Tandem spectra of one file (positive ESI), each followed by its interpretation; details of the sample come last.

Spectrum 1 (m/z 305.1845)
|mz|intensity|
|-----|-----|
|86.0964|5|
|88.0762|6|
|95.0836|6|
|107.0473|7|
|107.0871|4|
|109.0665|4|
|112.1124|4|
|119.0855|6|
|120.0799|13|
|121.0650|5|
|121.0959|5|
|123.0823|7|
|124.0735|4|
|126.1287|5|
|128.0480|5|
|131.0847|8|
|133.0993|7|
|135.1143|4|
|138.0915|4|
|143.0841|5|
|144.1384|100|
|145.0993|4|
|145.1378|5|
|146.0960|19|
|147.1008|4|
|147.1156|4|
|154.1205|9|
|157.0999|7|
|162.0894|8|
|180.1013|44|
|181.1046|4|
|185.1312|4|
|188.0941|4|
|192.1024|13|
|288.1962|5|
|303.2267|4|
Ion formula probably C17H25N2O3+. This scan alone may not settle the call. Eluted at 223 s.
Annotated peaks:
- 86.0964 C5H12N+
- 88.0762 C4H10NO+
- 95.0836 C7H11+
- 107.0473 C7H7O+
- 112.1124 C7H14N+
- 119.0855 C9H11+
- 120.0799 C8H10N+
- 121.0650 C8H9O+
- 121.0959 C4H13N2O2+
- 126.1287 C8H16N+
- 128.0480 C9H6N+
- 131.0847 C10H11+
- 133.0993 C10H13+
- 135.1143 C5H15N2O2+
- 143.0841 C11H11+
- 144.1384 C8H18NO+
- 145.0993 C11H13+
- 146.0960 C10H12N+
- 147.1156 C11H15+
- 154.1205 C9H16NO+
- 157.0999 C12H13+
- 162.0894 C10H12NO+
- 180.1013 C10H14NO2+
- 192.1024 C11H14NO2+

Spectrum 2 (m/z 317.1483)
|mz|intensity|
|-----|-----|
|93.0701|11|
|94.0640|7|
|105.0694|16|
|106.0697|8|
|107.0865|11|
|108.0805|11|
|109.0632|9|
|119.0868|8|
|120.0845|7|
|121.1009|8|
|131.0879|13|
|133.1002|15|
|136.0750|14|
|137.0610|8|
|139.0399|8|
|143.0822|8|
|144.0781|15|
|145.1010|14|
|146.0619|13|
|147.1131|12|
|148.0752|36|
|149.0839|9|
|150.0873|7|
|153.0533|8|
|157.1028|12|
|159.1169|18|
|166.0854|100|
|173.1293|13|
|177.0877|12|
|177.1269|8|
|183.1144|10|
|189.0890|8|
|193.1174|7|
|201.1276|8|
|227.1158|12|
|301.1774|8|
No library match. Formula: undetermined. Low-mass fragments fit 159.1169 C12H15+, 107.0865 C8H11+, 93.0701 C7H9+. Eluted at 246 s.

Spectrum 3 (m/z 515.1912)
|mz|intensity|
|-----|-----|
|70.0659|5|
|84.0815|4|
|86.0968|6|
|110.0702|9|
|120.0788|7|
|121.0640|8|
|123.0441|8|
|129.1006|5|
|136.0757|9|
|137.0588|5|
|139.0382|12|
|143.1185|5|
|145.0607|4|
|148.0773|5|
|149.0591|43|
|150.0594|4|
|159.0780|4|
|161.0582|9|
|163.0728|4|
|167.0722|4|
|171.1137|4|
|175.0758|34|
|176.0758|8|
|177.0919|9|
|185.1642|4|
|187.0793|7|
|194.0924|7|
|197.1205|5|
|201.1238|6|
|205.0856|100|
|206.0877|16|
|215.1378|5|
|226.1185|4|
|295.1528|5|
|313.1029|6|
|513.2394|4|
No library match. Formula: undetermined. Low-mass fragments fit 86.0968 C5H12N+, 70.0659 C4H8N+. Eluted at 204 s.

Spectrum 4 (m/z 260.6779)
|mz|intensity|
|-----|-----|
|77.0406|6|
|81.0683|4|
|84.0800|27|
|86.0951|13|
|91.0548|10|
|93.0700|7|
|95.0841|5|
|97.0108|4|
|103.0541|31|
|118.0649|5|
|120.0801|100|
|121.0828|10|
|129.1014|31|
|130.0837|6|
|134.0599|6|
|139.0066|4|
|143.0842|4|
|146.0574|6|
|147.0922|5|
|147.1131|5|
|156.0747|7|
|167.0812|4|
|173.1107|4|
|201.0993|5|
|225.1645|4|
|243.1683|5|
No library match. Formula: undetermined. Eluted at 207 s.

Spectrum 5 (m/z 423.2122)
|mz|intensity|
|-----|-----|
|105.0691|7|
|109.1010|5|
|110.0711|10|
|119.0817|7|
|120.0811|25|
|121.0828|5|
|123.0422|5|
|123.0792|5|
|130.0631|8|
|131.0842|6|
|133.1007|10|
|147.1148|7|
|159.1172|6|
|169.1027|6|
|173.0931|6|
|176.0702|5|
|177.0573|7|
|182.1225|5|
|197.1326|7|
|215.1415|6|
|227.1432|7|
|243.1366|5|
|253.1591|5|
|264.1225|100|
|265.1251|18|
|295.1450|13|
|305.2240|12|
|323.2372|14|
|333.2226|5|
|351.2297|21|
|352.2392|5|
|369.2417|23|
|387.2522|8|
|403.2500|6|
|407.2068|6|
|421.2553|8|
C21H31N2O7+; most likely C21H30N2O7 as [M+H]+. No structure assigned. Likely class: Carboxylic acids and derivatives. This scan alone may not settle the call. Eluted at 253 s.
Candidates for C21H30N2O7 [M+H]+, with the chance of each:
- CC(C)CC(NC(=O)C(Cc1ccccc1)NC(CCCC(=O)O)C(=O)O)C(=O)O (in silico): 0.09
- CCC(C)C(NC(=O)C(Cc1ccccc1)NC(CCCC(=O)O)C(=O)O)C(=O)O (in silico): 0.04
- other: 0.87
Annotated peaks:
- 105.0691 C8H9+
- 109.1010 C8H13+
- 119.0817 C4H11N2O2+
- 120.0811 C8H10N+
- 123.0422 C7H7O2+
- 123.0792 C8H11O+
- 130.0631 C9H8N+
- 131.0842 C10H11+
- 133.1007 C10H13+
- 147.1148 C11H15+
- 159.1172 C12H15+
- 169.1027 C13H13+
- 173.0931 C7H13N2O3+
- 176.0702 C10H10NO2+
- 197.1326 C15H17+
- 215.1415 C15H19O+
- 227.1432 C16H19O+
- 243.1366 C16H19O2+
- 253.1591 C18H21O+
- 264.1225 C14H18NO4+
- 295.1450 C18H19N2O2+
- 305.2240 C18H29N2O2+
- 351.2297 C19H31N2O4+ (C2O3 lost)

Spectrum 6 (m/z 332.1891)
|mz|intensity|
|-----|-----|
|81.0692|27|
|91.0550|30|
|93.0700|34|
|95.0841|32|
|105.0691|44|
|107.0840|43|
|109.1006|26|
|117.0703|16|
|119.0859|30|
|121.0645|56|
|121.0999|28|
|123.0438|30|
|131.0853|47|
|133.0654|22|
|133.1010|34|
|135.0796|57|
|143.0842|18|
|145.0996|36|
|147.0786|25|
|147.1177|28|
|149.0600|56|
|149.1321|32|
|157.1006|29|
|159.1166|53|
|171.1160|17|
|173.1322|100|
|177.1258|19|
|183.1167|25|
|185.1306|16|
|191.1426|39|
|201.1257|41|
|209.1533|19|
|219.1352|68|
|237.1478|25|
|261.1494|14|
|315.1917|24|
Ion formula probably C16H30NO4S+. This scan alone may not settle the call. Eluted at 252 s.
Annotated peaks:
- 81.0692 C6H9+
- 91.0550 C7H7+
- 93.0700 C7H9+
- 95.0841 C7H11+
- 105.0691 C8H9+
- 107.0840 C8H11+
- 109.1006 C8H13+
- 117.0703 C9H9+
- 119.0859 C9H11+
- 121.0645 C8H9O+
- 121.0999 C9H13+
- 123.0438 C7H7O2+
- 131.0853 C10H11+
- 133.0654 C9H9O+
- 133.1010 C10H13+
- 135.0796 C9H11O+
- 143.0842 C11H11+
- 145.0996 C11H13+
- 147.0786 C10H11O+
- 147.1177 C11H15+
- 149.0600 C9H9O2+
- 149.1321 C11H17+
- 157.1006 C12H13+
- 159.1166 C12H15+
- 171.1160 C13H15+
- 173.1322 C13H17+
- 177.1258 C12H17O+
- 183.1167 C14H15+
- 185.1306 C14H17+
- 191.1426 C13H19O+
- 201.1257 C14H17O+
- 209.1533 C13H21O2+
- 219.1352 C14H19O2+
- 237.1478 C14H21O3+ (C2H9NOS lost)
- 261.1494 C13H25O3S+ (C3H5NO lost)

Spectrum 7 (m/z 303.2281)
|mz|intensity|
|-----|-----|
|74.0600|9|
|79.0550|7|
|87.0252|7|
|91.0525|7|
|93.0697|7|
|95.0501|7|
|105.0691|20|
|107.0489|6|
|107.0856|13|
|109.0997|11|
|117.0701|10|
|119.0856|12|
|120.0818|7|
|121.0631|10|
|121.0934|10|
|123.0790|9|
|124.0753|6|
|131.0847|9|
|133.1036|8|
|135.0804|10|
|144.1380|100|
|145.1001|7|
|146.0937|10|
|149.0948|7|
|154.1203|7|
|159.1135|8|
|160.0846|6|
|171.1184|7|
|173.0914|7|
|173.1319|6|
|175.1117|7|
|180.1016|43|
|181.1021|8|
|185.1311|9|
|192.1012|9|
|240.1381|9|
C15H31N2O4+; most likely C15H30N2O4 as [M+H]+. No structure assigned. Likely class: Carboxylic acids and derivatives. This scan alone may not settle the call. Eluted at 224 s.
Annotated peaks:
- 74.0600 C3H8NO+
- 79.0550 C6H7+
- 91.0525 C7H7+
- 93.0697 C7H9+
- 95.0501 C6H7O+
- 105.0691 C8H9+
- 107.0489 C7H7O+
- 107.0856 C8H11+
- 109.0997 C8H13+
- 117.0701 C9H9+
- 119.0856 C9H11+
- 120.0818 C8H10N+
- 121.0631 C8H9O+
- 123.0790 C8H11O+
- 124.0753 C7H10NO+
- 131.0847 C10H11+
- 135.0804 C9H11O+
- 144.1380 C8H18NO+
- 145.1001 C11H13+
- 149.0948 C10H13O+
- 159.1135 C7H15N2O2+
- 171.1184 C13H15+
- 173.0914 C7H13N2O3+
- 173.1319 C13H17+
- 175.1117 C12H15O+
- 185.1311 C14H17+

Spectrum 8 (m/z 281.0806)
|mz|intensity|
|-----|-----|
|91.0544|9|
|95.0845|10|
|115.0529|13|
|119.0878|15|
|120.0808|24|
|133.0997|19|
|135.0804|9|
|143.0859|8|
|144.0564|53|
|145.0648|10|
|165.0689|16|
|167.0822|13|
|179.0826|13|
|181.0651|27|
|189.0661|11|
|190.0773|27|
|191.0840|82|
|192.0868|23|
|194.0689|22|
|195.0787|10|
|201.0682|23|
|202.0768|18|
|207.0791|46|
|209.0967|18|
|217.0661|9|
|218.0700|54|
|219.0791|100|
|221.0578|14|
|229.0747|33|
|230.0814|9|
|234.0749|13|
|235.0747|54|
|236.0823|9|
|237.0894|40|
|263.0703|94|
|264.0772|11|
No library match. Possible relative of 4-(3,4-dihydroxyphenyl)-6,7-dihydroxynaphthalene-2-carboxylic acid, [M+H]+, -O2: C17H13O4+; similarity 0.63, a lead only. Candidate ion formulas, none certain: C9H17N2O6S+ (score 0.23, explains 90%). Precursor loses H2O to 263.0703, CO2 to 237.0894, CH2O2 to 235.0747, C2H2O3 to 207.0791. Low-mass fragments fit 91.0544 C7H7+. Eluted at 218 s.

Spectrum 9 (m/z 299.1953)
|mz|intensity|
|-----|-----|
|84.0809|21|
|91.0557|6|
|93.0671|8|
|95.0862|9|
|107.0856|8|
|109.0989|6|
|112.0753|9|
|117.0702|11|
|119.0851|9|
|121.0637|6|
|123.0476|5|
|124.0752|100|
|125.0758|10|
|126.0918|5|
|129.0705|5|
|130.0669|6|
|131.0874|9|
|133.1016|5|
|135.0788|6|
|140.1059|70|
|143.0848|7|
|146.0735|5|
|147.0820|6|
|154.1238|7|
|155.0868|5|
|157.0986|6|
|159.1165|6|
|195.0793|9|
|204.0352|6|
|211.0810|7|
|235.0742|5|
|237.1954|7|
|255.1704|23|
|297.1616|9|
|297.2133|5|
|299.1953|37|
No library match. Candidate ion formulas, none certain: C15H27N2O4+ (score 0.38, explains 83%). Low-mass fragments fit 154.1238 C9H16NO+, 107.0856 C8H11+, 95.0862 C7H11+, 84.0809 C5H10N+. Often a marker: 84.0809 (lysine or pipecolate immonium); isomers are possible. Eluted at 206 s.

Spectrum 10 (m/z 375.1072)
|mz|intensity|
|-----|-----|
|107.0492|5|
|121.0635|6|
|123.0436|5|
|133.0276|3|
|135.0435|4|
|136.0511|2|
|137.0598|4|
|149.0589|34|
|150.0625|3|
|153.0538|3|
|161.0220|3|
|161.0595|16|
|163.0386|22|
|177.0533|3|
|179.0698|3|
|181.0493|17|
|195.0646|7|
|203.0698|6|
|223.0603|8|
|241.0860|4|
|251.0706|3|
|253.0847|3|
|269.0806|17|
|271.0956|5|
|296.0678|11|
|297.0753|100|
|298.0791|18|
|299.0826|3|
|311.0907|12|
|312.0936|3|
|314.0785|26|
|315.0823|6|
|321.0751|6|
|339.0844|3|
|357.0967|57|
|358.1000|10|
C19H19O8+; most likely C19H18O8 as [M+H]+. No structure assigned. Eluted at 226 s.
Annotated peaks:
- 107.0492 C7H7O+
- 121.0635 C8H9O+
- 123.0436 C7H7O2+
- 149.0589 C9H9O2+
- 161.0595 C10H9O2+
- 163.0386 C9H7O3+
- 181.0493 C9H9O4+
- 195.0646 C10H11O4+
- 203.0698 C12H11O3+
- 223.0603 C11H11O5+
- 269.0806 C16H13O4+
- 271.0956 C16H15O4+
- 297.0753 C17H13O5+ (C2H6O3 lost)
- 311.0907 C18H15O5+ (CH2O2 + H2O lost)
- 321.0751 C19H13O5+ (3 H2O lost)
- 357.0967 C19H17O7+ (H2O lost)

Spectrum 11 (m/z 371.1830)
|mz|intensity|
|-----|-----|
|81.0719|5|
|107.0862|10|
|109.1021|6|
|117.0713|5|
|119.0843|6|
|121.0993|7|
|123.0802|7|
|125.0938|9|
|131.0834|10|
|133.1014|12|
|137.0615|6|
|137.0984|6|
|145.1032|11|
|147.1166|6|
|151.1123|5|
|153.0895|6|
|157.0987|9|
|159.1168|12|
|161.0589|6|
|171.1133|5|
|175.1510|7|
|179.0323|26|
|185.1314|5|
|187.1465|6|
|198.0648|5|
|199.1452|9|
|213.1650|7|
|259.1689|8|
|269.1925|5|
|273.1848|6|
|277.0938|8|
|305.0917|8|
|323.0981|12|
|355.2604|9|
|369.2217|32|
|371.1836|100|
Ion formula probably C20H28NaO5+. This scan alone may not settle the call. Eluted at 255 s.
Annotated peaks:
- 107.0862 C8H11+
- 109.1021 C8H13+
- 117.0713 C9H9+
- 123.0802 C8H11O+
- 125.0938 C6H14NaO+
- 133.1014 C10H13+
- 147.1166 C11H15+
- 151.1123 C10H15O+
- 159.1168 C12H15+
- 161.0589 C10H9O2+
- 213.1650 C16H21+
- 371.1836 C20H28NaO5+ (precursor)

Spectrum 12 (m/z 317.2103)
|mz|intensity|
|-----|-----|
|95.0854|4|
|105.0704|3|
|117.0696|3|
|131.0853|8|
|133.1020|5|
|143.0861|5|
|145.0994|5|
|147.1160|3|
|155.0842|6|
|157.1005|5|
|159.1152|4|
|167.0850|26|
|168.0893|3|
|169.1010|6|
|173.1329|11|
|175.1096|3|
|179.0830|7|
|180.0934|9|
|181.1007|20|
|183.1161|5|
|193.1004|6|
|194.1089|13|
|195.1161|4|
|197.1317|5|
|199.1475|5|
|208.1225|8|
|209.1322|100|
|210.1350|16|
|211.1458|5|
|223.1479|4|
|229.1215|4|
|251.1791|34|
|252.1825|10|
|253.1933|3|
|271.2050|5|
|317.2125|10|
Ion formula probably C20H29O3+. Some main peaks are unassigned, so the spectrum may be mixed. Eluted at 269 s.

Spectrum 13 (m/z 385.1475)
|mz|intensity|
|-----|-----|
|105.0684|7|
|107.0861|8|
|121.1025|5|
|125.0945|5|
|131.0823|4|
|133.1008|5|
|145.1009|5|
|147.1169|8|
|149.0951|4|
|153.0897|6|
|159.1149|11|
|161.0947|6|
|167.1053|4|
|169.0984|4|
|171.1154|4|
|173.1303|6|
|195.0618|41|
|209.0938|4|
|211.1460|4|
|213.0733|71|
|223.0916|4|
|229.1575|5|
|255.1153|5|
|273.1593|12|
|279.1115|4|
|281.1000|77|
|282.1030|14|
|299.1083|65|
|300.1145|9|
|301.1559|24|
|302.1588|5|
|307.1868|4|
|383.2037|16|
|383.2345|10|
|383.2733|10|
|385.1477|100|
Ion formula probably C16H26NaO9+. This scan alone may not settle the call. Eluted at 249 s.
Annotated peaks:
- 107.0861 C8H11+
- 121.1025 C9H13+
- 133.1008 C10H13+
- 145.1009 C11H13+
- 147.1169 C11H15+
- 195.0618 C8H12NaO4+
- 223.0916 C10H16NaO4+
- 229.1575 C14H22NaO+
- 385.1477 C16H26NaO9+ (precursor)

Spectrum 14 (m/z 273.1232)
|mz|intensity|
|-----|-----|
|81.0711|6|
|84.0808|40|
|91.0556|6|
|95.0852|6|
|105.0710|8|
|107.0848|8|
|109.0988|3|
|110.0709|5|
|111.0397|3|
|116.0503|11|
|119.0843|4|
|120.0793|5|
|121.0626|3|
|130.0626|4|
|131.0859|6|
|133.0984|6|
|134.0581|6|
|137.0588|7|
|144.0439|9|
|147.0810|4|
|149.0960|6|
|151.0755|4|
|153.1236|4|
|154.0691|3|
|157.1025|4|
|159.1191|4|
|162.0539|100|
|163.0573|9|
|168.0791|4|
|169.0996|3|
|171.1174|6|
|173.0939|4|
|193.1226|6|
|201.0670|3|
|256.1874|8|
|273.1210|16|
Ion formula probably C15H17N2O3+. Eluted at 210 s.
Annotated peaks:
- 81.0711 C6H9+
- 84.0808 C5H10N+
- 91.0556 C7H7+
- 95.0852 C7H11+
- 105.0710 C8H9+
- 107.0848 C8H11+
- 116.0503 C8H6N+
- 120.0793 C8H10N+
- 131.0859 C10H11+
- 134.0581 C8H8NO+
- 137.0588 C8H9O2+
- 144.0439 C9H6NO+
- 147.0810 C10H11O+
- 149.0960 C10H13O+
- 157.1025 C12H13+
- 162.0539 C9H8NO2+
- 171.1174 C13H15+
- 173.0939 C12H13O+
- 273.1210 C15H17N2O3+ (precursor)

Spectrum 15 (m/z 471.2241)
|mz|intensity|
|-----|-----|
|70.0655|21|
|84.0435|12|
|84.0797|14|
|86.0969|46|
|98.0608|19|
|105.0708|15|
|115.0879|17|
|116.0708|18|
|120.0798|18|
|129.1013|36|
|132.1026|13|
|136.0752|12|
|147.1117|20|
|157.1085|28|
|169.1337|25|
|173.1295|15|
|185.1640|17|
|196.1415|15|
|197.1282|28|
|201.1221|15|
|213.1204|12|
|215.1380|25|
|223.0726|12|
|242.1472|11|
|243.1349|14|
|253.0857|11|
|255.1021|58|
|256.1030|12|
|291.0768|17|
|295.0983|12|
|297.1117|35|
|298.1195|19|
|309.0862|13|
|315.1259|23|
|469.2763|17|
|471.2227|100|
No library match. Formula: undetermined. Low-mass fragments fit 116.0708 C5H10NO2+, 115.0879 C5H11N2O+, 86.0969 C5H12N+, 84.0797 C5H10N+, 70.0655 C4H8N+. Often a marker: 86.0969 (leucine or isoleucine immonium), 84.0797 (lysine or pipecolate immonium), 70.0655 (proline immonium); isomers are possible. Eluted at 209 s.

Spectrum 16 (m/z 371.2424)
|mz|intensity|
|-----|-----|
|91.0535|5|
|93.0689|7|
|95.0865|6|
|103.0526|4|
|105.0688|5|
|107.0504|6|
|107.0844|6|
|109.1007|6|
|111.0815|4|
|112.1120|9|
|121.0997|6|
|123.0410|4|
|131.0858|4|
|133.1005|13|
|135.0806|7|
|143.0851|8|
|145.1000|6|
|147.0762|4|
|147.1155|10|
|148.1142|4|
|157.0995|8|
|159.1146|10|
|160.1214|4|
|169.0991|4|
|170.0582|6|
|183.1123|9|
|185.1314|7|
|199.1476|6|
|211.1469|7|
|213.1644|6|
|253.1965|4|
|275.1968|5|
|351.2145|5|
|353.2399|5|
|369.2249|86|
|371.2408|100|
Ion formula probably C18H36NaO6+. Another ion of the same compound would help confirm this. Eluted at 243 s.

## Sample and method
Organism: Mus musculus
MS platform: maXis
Preparation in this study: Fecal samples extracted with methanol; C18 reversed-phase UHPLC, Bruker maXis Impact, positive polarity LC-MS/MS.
Extract: methanol
Material: feces
Method: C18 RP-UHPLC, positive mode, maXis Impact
Data set: SEED Mouse Fecal
Repository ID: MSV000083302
